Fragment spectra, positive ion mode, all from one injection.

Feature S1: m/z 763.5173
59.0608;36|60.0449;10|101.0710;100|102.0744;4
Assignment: Small ions: 101.0710 C4H9N2O+, 60.0449 C2H6NO+, 59.0608 C2H7N2+. It comes off at 7.1 min.

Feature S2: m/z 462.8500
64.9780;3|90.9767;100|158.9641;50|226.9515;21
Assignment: Probably not a sample metabolite as such: salt cluster ion, C4H8O10Cl2Na6K+. Confidence 0.87. It comes off at 7.0 min.

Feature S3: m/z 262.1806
57.0703;6 C4H9+|58.0657;19 C3H8N+|59.0608;2|64.9777;2|77.0252;1|90.9766;2|107.9670;2|110.0956;1 C7H12N+|123.0922;1|143.9187;1|164.1069;1 C10H14NO+ (loss of C6H10O)|179.0932;2|189.0910;2 C12H13O2+ (loss of C4H11N)|217.1601;1 C15H21O+ (loss of CH3NO)|219.1264;2|262.1799;100 C16H24NO2+ precursor
Assignment: Tentative composition C16H24NO2+. Confidence 0.64. It comes off at 7.0 min.
Ranked candidates for C16H23NO2 [M+H]+: (2,2,6,6-tetramethylpiperidin-4-yl) benzoate, CC1(C)CC(OC(=O)c2ccccc2)CC(C)(C)N1: 0.15; something else: 0.85

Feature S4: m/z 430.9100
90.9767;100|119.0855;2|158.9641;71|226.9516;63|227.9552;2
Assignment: Likely inorganic or metal-containing ion. Confidence 0.80. It comes off at 7.1 min.

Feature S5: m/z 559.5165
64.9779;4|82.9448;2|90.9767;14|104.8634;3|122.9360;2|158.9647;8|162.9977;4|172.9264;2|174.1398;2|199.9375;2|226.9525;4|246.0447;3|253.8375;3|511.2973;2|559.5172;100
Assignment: Likely inorganic or metal-containing ion. Confidence 0.80. It comes off at 7.0 min.

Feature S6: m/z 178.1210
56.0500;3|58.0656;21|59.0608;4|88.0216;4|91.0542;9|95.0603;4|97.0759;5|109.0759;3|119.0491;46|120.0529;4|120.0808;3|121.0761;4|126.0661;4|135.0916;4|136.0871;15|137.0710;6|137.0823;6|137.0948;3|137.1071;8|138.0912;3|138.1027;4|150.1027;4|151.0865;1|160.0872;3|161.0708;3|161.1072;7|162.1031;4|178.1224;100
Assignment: Small ions: 137.1071 C8H13N2+, 135.0916 C8H11N2+, 121.0761 C7H9N2+, 120.0808 C8H10N+, 109.0759 C6H9N2+, 91.0542 C7H7+, 59.0608 C2H7N2+, 58.0656 C3H8N+, 56.0500 C3H6N+. Often a marker: 91.0542 (benzyl or tropylium); isomers are possible. It comes off at 7.0 min.

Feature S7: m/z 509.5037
57.0705;2|63.9132;2|64.9779;2|73.0287;5 C3H5O2+|80.9479;3|89.0596;9|90.9767;13|170.0305;20|221.8100;2|226.2157;3|253.2639;31 C16H33N2+|254.2474;100 C16H32NO+|254.2712;5|255.2511;14|271.2743;22 C16H35N2O+|272.2797;3|281.2951;33 C18H37N2+|282.2780;91 C18H36NO+|283.1746;4|283.2806;18|299.3058;30 C18H39N2O+|300.3101;3|310.3110;4 C20H40NO+|454.9964;3|509.5042;12 C32H65N2O2+ precursor
Assignment: [M+H]+ of C32H64N2O2; probably N-[2-(tetradecanoylamino)ethyl]hexadecanamide, CCCCCCCCCCCCCCCC(=O)NCCNC(=O)CCCCCCCCCCCCC or a near isomer. Class: Fatty Acyls. Confidence 0.76. It comes off at 6.9 min.
Ranked candidates for C32H64N2O2 [M+H]+: N-[2-(tetradecanoylamino)ethyl]hexadecanamide, CCCCCCCCCCCCCCCC(=O)NCCNC(=O)CCCCCCCCCCCCC: 0.76; something else: 0.24

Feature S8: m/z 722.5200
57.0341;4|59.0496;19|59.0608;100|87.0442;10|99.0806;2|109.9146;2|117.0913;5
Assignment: Small ions: 87.0442 C4H7O2+, 59.0608 C2H7N2+, 59.0496 C3H7O+. It comes off at 7.0 min.

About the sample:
Source: Homo sapiens
MS platform: Q Exactive
Method: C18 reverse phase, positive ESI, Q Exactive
Extract: ethanol-water (9:1)
Run type: standard
